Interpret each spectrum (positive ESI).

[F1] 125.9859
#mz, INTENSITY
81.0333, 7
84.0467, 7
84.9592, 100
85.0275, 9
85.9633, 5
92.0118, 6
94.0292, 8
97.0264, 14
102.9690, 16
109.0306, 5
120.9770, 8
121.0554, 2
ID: Probably not a sample metabolite as such: calcium adduct ion, CaC3H4NO2+. Confidence 0.65. It comes off at 1.9 min.

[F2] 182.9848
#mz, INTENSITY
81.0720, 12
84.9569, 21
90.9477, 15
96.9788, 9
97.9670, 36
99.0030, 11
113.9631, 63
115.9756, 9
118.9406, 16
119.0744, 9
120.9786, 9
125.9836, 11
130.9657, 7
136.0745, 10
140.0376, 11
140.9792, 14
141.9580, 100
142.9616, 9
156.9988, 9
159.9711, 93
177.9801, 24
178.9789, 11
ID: Reads as inorganic or metal-containing ion. Confidence 0.80. It comes off at 1.9 min.

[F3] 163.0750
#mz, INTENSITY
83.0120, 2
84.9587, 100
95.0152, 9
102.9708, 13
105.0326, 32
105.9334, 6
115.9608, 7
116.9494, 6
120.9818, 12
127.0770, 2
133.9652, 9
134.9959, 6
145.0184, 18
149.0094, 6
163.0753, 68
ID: The ion is C10H11O2+. Much of the strong signal is not assigned to this ion. It comes off at 1.9 min.

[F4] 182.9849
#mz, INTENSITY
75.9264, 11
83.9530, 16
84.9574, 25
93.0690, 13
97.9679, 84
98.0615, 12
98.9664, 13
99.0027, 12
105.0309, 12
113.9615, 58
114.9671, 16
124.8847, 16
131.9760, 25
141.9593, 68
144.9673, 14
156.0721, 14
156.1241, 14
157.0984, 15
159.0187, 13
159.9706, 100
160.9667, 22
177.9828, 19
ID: Reads as inorganic or metal-containing ion. This scan alone may not settle the call. Confidence 0.78. It comes off at 1.9 min.

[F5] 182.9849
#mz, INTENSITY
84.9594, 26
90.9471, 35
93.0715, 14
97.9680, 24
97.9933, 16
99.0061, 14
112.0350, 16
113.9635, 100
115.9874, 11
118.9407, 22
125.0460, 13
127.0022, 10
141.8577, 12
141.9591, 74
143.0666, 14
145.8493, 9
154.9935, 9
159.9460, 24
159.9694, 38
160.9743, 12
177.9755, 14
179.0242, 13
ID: Reads as inorganic or metal-containing ion. This scan alone may not settle the call. Confidence 0.78. It comes off at 1.9 min.

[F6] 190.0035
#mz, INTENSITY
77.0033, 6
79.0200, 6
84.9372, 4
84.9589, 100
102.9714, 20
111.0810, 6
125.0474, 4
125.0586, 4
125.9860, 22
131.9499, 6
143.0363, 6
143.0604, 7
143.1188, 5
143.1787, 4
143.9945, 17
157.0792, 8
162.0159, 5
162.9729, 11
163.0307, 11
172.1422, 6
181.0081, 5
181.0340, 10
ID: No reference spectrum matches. Formula: undetermined. Losses from the precursor: CH2O2 + H2O to 125.9860. It comes off at 1.9 min.

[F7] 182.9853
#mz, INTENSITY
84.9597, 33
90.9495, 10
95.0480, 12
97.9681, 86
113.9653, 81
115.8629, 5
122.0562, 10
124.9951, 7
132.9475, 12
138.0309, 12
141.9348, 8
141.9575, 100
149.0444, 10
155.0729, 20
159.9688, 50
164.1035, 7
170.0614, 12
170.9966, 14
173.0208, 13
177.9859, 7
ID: Reads as inorganic or metal-containing ion. Confidence 0.80. It comes off at 1.9 min.

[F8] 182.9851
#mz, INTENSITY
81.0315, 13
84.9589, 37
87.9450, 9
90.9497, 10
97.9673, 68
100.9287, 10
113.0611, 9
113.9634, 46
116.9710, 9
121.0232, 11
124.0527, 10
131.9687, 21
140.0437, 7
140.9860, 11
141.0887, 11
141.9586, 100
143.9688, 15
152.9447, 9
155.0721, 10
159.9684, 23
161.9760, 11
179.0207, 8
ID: Reads as inorganic or metal-containing ion. This scan alone may not settle the call. Confidence 0.78. It comes off at 1.9 min.

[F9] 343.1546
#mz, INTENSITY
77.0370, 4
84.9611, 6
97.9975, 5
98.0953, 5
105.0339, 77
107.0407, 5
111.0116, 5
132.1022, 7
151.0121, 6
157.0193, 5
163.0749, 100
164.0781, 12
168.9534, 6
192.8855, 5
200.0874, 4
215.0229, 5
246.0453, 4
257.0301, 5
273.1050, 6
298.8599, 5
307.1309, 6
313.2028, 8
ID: Tentatively Di(propylene glycol) dibenzoate, CC(COCC(C)OC(=O)c1ccccc1)OC(=O)c1ccccc1 or a related isomer (C20H22O5, [M+H]+). This scan alone may not settle the call. Confidence 0.69. It comes off at 2.0 min.
Peaks:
105.0339 = C7H5O+
163.0749 = C10H11O2+
307.1309 = C20H19O3+ loss of 2 H2O
Possible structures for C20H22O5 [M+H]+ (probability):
Di(propylene glycol) dibenzoate, CC(COCC(C)OC(=O)c1ccccc1)OC(=O)c1ccccc1 (0.39)
3-(2-benzoyloxypropoxy)propyl benzoate, CC(COCCCOC(=O)c1ccccc1)OC(=O)c1ccccc1 (0.10)
2-(2-benzoyloxypropoxy)propyl benzoate, CC(COC(=O)c1ccccc1)OCC(C)OC(=O)c1ccccc1 (0.08)
3-(3-benzoyloxypropoxy)propyl benzoate, O=C(OCCCOCCCOC(=O)c1ccccc1)c1ccccc1 (0.07)
none of these (0.36)

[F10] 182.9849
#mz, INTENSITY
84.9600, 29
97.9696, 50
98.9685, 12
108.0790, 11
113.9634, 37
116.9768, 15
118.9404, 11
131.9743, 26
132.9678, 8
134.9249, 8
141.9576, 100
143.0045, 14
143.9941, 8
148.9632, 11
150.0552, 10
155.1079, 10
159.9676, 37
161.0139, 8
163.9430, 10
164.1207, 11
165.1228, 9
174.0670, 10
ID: Reads as inorganic or metal-containing ion. This scan alone may not settle the call. Confidence 0.78. It comes off at 2.0 min.

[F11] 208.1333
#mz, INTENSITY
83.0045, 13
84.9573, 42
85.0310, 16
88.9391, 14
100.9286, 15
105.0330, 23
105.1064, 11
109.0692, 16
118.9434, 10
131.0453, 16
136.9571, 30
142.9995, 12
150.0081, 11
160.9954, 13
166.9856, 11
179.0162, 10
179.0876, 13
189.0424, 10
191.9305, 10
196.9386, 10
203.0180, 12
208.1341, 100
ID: Tentative composition C12H18NO2+. Much of the strong signal is not assigned to this ion. It comes off at 2.0 min.

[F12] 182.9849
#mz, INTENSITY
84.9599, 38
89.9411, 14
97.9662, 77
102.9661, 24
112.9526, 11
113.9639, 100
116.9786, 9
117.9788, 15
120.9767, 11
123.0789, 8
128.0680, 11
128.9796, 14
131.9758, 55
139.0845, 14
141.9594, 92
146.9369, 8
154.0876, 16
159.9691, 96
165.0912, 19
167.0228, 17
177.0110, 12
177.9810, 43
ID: Reads as inorganic or metal-containing ion. Confidence 0.80. It comes off at 2.0 min.

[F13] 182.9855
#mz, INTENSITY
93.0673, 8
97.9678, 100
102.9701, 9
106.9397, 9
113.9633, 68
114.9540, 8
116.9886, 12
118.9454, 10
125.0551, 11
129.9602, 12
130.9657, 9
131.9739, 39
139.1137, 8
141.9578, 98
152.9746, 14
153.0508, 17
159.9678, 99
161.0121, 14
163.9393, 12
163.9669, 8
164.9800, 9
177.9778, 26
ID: Reads as inorganic or metal-containing ion. Confidence 0.80. It comes off at 2.0 min.

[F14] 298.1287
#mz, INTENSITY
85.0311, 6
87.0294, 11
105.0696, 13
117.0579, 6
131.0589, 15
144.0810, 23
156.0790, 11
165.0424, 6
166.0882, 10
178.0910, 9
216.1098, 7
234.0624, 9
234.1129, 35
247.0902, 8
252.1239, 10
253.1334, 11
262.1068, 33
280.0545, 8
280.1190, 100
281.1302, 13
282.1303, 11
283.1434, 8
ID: Tentative composition C14H20NO6+. Confidence 0.86. It comes off at 2.0 min.
Peaks:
105.0696 = C8H9+
144.0810 = C10H10N+
234.1129 = C13H16NO3+ loss of CH2O2 + H2O
252.1239 = C13H18NO4+ loss of CH2O2
262.1068 = C14H16NO4+ loss of 2 H2O
280.1190 = C14H18NO5+ loss of H2O

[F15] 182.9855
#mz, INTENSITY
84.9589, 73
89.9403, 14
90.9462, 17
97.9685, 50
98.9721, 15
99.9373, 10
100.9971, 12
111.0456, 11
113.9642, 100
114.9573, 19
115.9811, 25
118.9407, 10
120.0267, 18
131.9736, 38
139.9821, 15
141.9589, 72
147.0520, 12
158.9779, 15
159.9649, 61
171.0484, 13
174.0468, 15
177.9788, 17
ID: Reads as inorganic or metal-containing ion. This scan alone may not settle the call. Confidence 0.78. It comes off at 2.0 min.

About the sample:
Species: Homo sapiens
Mass spectrometer: maXis
Run details: material: stool; treatment: antibiotic use within <1 month; extract: 90% EtOH; clinical group: vaginal birth
Project: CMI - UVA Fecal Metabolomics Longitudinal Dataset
Tags: CMI, GNPS, Fecal, Metabolomics
